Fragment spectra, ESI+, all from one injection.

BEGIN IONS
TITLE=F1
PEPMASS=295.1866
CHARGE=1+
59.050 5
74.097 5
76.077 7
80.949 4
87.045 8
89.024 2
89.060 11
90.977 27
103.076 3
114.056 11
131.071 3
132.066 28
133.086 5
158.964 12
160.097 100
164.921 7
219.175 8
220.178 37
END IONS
Ion formula probably C12H27N2O6+. This ion alone may not settle the call. Confidence 0.74. Observed at 51 s. Collision energy 27.5.
Annotated peaks: 59.050: C3H7O+ | 74.097: C4H12N+ | 76.077: C3H10NO+ | 87.045: C4H7O2+ | 89.060: C4H9O2+ | 114.056: C5H8NO2+ | 132.066: C5H10NO3+ | 133.086: C6H13O3+ | 160.097: C7H14NO3+

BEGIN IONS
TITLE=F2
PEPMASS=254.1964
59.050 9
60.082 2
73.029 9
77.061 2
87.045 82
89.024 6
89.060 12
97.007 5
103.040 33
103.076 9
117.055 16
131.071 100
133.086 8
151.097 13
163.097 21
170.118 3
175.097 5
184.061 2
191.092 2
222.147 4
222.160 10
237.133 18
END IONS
Ion formula probably C11H28NO5+. This spectrum alone may not be enough to confirm it. Confidence 0.77. Observed at 52 s. Collision energy 27.5.
Possible structures for C11H24O5 [M+NH4]+ (probability): 2-[2-[2-(2-propoxyethoxy)ethoxy]ethoxy]ethanol, CCCOCCOCCOCCOCCO (0.52) | other (0.48)
Annotated peaks: 59.050: C3H7O+ | 73.029: C3H5O2+ | 87.045: C4H7O2+ | 89.024: C3H5O3+ | 89.060: C4H9O2+ | 103.040: C4H7O3+ | 103.076: C5H11O2+ | 117.055: C5H9O3+ | 131.071: C6H11O3+ | 133.086: C6H13O3+ | 151.097: C6H15O4+

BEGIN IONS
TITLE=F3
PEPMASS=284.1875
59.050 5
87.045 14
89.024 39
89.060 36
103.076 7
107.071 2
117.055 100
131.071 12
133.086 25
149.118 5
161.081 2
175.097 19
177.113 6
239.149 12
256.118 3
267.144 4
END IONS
Small ions: 149.118 C7H17O3+, 133.086 C6H13O3+, 131.071 C6H11O3+, 117.055 C5H9O3+, 103.076 C5H11O2+, 89.060 C4H9O2+, 89.024 C3H5O3+, 87.045 C4H7O2+. Formula: undetermined. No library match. The spectrum may be mixed. Observed at 52 s. Collision energy 27.5.

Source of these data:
MS platform: Thermo Q Exactive Orbitrap
Sample: method: hexane phase; reversed phase C18; positive mode; run type: blank
Dataset: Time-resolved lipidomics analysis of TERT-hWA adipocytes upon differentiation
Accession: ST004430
